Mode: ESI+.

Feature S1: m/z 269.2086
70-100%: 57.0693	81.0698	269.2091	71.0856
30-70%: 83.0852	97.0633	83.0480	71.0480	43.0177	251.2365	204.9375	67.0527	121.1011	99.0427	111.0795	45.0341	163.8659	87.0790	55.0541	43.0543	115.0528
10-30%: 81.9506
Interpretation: Small ions: 71.0856 C5H11+, 57.0693 C4H9+, 55.0541 C4H7+, 45.0341 C2H5O+, 43.0543 C3H7+, 43.0177 C2H3O+. Retention 677 s.

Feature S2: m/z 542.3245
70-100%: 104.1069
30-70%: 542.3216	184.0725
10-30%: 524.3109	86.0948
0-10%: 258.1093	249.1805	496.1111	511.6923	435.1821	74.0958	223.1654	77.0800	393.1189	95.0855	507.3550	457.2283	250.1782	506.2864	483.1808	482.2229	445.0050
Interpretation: A weak lead: LPC 20:5, C28H48NO7P, [M+H]+. Confidence 0.59. Retention 689 s.
Peaks: 74.0958 C4H12N+; 95.0855 C7H11+; 104.1069 C5H14NO+; 184.0725 C5H15NO4P+; 258.1093 C8H21NO6P+; 524.3109 C28H47NO6P+ (H2O lost); 542.3216 precursor

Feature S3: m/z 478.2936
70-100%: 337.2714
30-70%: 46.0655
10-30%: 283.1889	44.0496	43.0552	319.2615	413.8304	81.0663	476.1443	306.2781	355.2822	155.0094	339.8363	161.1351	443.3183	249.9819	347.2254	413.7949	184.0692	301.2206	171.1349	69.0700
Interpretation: Tentative composition C23H45NO7P+. Retention 693 s.

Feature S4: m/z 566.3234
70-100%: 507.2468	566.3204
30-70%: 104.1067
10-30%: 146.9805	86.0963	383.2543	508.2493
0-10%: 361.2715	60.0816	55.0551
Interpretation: Likely the lipid LPC 20:4 (C28H50NO7P, [M+Na]+). Confidence 0.89. Retention 695 s.
Peaks: 86.0963 C5H12N+; 104.1067 C5H14NO+; 507.2468 C25H41NaO7P+ (C3H9N lost); 566.3204 precursor

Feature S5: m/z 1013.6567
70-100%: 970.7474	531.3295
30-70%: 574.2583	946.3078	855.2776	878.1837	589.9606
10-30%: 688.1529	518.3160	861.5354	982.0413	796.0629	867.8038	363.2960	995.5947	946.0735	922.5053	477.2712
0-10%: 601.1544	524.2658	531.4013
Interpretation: Composition C48H100N2NaO14P2+; not identified further. A better scan would help confirm this. Much of the strong signal is not assigned to this ion. Retention 706 s.

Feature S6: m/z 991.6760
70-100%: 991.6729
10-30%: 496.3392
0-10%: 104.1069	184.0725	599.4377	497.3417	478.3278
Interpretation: Tentative composition C48H101N2O14P2+. Class: Glycerophospholipids. Confidence 0.82. Retention 710 s.
Peaks: 104.1069 C5H14NO+; 184.0725 C5H15NO4P+; 478.3278 C24H49NO6P+; 991.6729 precursor

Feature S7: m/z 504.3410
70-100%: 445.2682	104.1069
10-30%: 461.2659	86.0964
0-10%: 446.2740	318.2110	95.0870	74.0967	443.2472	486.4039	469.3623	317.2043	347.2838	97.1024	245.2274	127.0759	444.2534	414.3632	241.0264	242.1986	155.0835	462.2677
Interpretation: Losses from the precursor: C3H9N to 445.2682. Small ions: 104.1069 C5H14NO+, 86.0964 C5H12N+, 74.0967 C4H12N+. Commonly read as 104.1069 (choline), though other structures fit. Retention 730 s.

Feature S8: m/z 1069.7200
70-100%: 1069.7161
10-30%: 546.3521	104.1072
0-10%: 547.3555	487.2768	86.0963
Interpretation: Composition C52H108N2NaO14P2+; not identified further. Retention 735 s.

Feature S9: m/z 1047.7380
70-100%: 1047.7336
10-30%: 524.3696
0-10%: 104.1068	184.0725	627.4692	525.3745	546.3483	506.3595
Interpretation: Composition C52H109N2O14P2+; not identified further. Retention 736 s.

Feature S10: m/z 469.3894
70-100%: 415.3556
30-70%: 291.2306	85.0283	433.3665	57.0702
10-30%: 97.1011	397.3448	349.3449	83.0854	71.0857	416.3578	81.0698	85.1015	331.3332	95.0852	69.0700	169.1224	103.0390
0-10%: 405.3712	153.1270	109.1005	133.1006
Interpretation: Losses from the precursor: 2 H2O to 433.3665, 3 H2O to 415.3556. Ranked ion formulas (unconfirmed): C28H53O5+, score 0.70. Top candidate: [M+H]+ of C28H52O5. Under C28H53O5+: fragments: 433.3665 C28H49O3+, 415.3556 C28H47O2+, 405.3712 C27H49O2+, 397.3448 C28H45O+, 349.3449 C24H45O+, 169.1224 C10H17O2+, 153.1270 C10H17O+, 133.1006 C10H13+, 109.1005 C8H13+, 103.0390 C4H7O3+, 97.1011 C7H13+, 95.0852 C7H11+, 85.1015 C6H13+, 85.0283 C4H5O2+, 83.0854 C6H11+, 81.0698 C6H9+, 71.0857 C5H11+, 69.0700 C5H9+, 57.0702 C4H9+. Retention 741 s.

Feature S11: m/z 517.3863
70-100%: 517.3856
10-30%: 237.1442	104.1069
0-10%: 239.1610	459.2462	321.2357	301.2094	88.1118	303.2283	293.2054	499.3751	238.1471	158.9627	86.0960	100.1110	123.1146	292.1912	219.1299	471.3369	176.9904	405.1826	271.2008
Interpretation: Small ions: 104.1069 C5H14NO+, 88.1118 C5H14N+, 86.0960 C5H12N+. Commonly read as 104.1069 (choline), though other structures fit. Retention 748 s.

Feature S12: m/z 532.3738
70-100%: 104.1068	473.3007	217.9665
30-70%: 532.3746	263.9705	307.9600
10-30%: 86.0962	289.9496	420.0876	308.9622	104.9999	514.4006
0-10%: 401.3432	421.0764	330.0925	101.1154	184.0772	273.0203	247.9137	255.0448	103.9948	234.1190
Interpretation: A weak lead: LPC O-18:0, C26H56NO6P, [M+Na]+. Retention 755 s.

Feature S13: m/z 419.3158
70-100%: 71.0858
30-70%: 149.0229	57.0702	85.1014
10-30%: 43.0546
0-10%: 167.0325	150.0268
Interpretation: Ion C26H43O4+, likely [M+H]+ of C26H42O4; structure open. Class: Benzene and substituted derivatives. Confidence 0.97. Retention 777 s.
Peaks: 43.0546 C3H7+; 57.0702 C4H9+; 71.0858 C5H11+; 85.1014 C6H13+; 149.0229 C8H5O3+
Chance of each structure for C26H42O4 [M+H]+: Diisononyl phthalate, CC(C)CCCCCCOC(=O)c1ccccc1C(=O)OCCCCCCC(C)C: 30%; Bis(3,5,5-trimethylhexyl) phthalate, CC(CCOC(=O)c1ccccc1C(=O)OCCC(C)CC(C)(C)C)CC(C)(C)C: 5%; bis(2,4-dimethylheptyl) benzene-1,2-dicarboxylate, CCCC(C)CC(C)COC(=O)c1ccccc1C(=O)OCC(C)CC(C)CCC: 3%; other: 62%

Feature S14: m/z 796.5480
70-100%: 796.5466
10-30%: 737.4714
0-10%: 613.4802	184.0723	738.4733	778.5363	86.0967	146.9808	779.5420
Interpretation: Likely the lipid PC 36:5;O (C44H78NO9P, [M+H]+). A better scan would help confirm this. Confidence 0.71. Retention 778 s.
Peaks: 86.0967 C5H12N+; 184.0723 C5H15NO4P+; 737.4714 C41H70O9P+ (C3H9N lost); 778.5363 C44H77NO8P+ (H2O lost); 796.5466 precursor

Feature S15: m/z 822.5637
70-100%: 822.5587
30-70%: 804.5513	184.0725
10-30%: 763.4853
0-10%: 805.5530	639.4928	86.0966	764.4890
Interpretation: Likely the lipid PC 38:6;O (C46H80NO9P, [M+H]+). Confidence 0.80. Retention 782 s.
Peaks: 86.0966 C5H12N+; 184.0725 C5H15NO4P+; 639.4928 C34H72O8P+; 804.5513 C46H79NO8P+ (H2O lost); 822.5587 precursor

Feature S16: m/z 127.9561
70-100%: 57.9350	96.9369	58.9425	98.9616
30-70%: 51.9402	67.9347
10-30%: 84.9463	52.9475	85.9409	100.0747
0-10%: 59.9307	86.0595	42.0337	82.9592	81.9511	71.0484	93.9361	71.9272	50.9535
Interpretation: Reads as inorganic or metal-containing ion. Confidence 0.80. Retention 796 s.

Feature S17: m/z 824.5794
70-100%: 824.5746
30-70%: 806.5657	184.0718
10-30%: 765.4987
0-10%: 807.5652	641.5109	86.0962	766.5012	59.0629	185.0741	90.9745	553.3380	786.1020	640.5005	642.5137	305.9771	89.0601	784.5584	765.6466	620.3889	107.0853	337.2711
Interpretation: Likely the lipid PC 38:5;O (C46H82NO9P, [M+H]+). Confidence 0.83. Retention 799 s.
Peaks: 86.0962 C5H12N+; 184.0718 C9H12O4+•; 806.5657 C46H81NO8P+ (H2O lost); 824.5746 precursor

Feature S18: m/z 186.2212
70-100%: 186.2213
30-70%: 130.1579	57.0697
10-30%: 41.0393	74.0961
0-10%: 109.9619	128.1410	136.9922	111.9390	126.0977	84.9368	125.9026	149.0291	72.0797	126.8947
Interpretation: Tentative composition C12H28N+. The call may need more than this one scan. Confidence 0.79. Retention 801 s.
Peaks: 41.0393 C3H5+; 57.0697 C4H9+; 74.0961 C4H12N+; 130.1579 C8H20N+ (C4H8 lost); 186.2213 precursor

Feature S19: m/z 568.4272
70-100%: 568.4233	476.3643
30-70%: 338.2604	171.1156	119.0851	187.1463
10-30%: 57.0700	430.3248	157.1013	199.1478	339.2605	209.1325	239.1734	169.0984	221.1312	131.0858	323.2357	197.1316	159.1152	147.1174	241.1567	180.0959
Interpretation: Small ions: 157.1013 C12H13+, 131.0858 C10H11+, 119.0851 C9H11+, 57.0700 C4H9+. Retention 802 s.

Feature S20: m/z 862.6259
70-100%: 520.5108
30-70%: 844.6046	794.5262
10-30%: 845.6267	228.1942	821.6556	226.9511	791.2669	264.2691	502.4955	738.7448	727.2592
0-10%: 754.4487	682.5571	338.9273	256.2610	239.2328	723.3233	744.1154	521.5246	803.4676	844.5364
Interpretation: Composition C46H88NO13+; not identified further. Retention 803 s.

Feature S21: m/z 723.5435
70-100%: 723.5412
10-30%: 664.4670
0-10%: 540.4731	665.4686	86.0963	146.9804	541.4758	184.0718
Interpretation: A weak lead: SM 34:2;O2, C39H77N2O6P, [M+Na]+. Confidence 0.54. Retention 817 s.
Peaks: 86.0963 C5H12N+; 540.4731 C34H63NNaO2+; 664.4670 C36H68NNaO6P+ (C3H9N lost); 723.5412 precursor

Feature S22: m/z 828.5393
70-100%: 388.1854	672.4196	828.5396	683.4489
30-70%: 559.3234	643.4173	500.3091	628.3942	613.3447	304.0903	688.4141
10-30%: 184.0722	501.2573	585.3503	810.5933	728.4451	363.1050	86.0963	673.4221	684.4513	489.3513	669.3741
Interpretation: Small ions: 86.0963 C5H12N+. Retention 820 s.

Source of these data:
Organism or sample type: Homo sapiens
Instrument: 6545 Q-TOF LC/MS
Study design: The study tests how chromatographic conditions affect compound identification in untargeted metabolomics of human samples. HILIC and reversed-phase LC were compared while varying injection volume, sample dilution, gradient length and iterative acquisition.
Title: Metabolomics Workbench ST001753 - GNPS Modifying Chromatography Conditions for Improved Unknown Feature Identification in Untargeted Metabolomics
